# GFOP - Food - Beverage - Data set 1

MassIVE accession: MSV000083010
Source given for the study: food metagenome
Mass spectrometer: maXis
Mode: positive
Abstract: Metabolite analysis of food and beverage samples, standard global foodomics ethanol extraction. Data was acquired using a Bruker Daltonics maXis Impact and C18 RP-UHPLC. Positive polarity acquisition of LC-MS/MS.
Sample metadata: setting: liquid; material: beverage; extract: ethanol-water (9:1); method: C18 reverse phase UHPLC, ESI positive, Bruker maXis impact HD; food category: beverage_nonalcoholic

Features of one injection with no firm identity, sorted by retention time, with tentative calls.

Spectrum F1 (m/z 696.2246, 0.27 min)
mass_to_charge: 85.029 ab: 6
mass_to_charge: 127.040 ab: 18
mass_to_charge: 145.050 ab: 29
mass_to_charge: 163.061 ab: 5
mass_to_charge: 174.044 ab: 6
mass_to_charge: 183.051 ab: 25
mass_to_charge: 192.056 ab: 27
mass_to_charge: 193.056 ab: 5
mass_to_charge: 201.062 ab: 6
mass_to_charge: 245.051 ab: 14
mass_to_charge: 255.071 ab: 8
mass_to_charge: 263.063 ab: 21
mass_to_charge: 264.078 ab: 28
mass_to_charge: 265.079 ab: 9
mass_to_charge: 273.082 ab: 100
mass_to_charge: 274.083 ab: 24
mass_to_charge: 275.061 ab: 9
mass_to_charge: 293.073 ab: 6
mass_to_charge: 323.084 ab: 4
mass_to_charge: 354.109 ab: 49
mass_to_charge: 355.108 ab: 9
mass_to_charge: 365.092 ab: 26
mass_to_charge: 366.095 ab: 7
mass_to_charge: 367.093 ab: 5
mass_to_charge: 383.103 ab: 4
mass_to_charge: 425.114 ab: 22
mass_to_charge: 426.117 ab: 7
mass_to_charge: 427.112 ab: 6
Low-mass fragments fit 127.040 C6H7O3+, 85.029 C4H5O2+.

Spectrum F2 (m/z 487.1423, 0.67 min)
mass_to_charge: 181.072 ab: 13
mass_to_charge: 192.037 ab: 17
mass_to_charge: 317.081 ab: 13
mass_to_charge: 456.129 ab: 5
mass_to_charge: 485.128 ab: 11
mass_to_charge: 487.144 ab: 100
Composition C19H28NaO13+; not identified further.

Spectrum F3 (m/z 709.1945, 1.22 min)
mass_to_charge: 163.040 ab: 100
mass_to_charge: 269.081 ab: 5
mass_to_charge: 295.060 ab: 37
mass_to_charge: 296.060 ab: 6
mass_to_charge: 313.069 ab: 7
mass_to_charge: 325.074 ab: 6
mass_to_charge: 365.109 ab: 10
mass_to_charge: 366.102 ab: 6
Candidate ion formulas, none certain: C30H38NaO18+ (score 0.11, explains 100%).
